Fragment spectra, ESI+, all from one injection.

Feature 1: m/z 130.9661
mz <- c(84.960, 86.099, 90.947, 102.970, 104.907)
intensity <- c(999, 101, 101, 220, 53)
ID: Reads as inorganic or metal-containing ion. RT = 2.0 min

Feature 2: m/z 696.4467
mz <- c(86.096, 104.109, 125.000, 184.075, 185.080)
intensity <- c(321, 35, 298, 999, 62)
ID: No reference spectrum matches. Ranked ion formulas (unconfirmed): C34H67NO11P+, score 0.25. Small ions: 86.096 C5H12N+. RT = 3.4 min

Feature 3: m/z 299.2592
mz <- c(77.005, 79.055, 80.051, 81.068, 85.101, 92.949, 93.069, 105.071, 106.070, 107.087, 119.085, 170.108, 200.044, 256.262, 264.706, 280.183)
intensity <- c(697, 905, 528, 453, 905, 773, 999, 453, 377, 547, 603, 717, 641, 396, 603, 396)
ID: Composition C18H35O3+; not identified further. This scan alone may not settle the call. RT = 3.4 min

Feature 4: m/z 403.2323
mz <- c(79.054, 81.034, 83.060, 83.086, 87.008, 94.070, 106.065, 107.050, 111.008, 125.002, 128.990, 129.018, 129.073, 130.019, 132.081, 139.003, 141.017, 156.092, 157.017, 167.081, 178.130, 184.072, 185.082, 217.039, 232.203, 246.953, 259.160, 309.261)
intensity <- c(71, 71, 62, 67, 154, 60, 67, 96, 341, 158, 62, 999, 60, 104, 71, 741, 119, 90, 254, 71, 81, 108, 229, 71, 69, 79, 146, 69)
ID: Ion formula probably C20H35O8+. Likely class: Carboxylic acids and derivatives. RT = 3.6 min.
Annotated peaks: 185.082 C9H13O4+; 141.017 C6H5O4+; 129.018 C5H5O4+; 111.008 C5H3O3+; 107.050 C7H7O+; 87.008 C3H3O3+; 83.086 C6H11+; 81.034 C5H5O+; 79.054 C6H7+

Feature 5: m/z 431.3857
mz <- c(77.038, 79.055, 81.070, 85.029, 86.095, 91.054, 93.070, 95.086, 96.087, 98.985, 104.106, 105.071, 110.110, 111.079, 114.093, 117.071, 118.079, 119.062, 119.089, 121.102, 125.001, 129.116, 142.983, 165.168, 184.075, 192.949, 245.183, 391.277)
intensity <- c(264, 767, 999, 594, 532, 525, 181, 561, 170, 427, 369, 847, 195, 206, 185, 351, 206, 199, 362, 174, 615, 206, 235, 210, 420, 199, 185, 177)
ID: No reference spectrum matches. No confident formula. Small ions: 121.102 C9H13+, 114.093 C6H12NO+, 105.071 C8H9+, 104.106 C5H14NO+, 95.086 C7H11+, 81.070 C6H9+, 79.055 C6H7+. Commonly read as 104.106 (choline), though other structures fit. RT = 4.2 min

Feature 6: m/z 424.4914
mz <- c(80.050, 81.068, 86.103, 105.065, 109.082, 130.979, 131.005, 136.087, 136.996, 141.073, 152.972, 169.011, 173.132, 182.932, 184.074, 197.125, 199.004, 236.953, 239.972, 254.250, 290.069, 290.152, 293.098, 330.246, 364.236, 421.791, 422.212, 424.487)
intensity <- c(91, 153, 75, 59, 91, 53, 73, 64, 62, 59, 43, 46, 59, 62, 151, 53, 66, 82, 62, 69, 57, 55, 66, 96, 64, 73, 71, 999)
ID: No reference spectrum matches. No confident formula. Small ions: 105.065 C3H9N2O2+, 80.050 C5H6N+. RT = 5.0 min

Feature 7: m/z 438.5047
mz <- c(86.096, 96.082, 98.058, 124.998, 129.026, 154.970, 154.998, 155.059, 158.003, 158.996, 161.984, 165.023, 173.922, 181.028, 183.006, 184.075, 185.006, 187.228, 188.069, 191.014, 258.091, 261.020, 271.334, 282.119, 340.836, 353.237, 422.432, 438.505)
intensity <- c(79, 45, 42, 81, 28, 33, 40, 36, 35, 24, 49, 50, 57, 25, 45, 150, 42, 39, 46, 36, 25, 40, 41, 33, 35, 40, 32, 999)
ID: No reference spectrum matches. No confident formula. Small ions: 96.082 C6H10N+, 86.096 C5H12N+. RT = 5.0 min

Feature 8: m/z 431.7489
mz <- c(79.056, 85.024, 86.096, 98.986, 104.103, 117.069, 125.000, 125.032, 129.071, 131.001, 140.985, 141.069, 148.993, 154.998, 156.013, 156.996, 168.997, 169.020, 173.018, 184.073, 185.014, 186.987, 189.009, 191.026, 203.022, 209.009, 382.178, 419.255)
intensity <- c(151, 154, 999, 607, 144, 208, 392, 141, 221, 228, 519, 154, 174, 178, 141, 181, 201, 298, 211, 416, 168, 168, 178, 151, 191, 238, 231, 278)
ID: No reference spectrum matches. No confident formula. Small ions: 129.071 C10H9+, 86.096 C5H12N+. RT = 5.5 min

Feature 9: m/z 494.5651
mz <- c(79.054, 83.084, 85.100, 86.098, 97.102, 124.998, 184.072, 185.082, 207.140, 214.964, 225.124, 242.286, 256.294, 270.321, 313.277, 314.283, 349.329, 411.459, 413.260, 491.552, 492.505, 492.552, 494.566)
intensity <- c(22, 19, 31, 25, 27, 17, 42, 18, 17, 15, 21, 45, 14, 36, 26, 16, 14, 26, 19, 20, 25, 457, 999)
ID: Ion formula probably C34H72N+. RT = 5.9 min

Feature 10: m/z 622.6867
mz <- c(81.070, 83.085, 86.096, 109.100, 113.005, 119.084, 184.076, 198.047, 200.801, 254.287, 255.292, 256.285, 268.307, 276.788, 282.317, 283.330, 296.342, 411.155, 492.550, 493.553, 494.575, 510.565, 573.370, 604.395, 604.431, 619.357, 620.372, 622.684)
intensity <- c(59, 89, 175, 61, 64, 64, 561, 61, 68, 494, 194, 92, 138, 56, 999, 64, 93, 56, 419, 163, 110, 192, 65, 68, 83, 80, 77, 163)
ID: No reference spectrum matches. No confident formula. Small ions: 86.096 C5H12N+, 83.085 C6H11+. RT = 6.6 min

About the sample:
Species: Mus musculus
Acquired on: maXis
Preparation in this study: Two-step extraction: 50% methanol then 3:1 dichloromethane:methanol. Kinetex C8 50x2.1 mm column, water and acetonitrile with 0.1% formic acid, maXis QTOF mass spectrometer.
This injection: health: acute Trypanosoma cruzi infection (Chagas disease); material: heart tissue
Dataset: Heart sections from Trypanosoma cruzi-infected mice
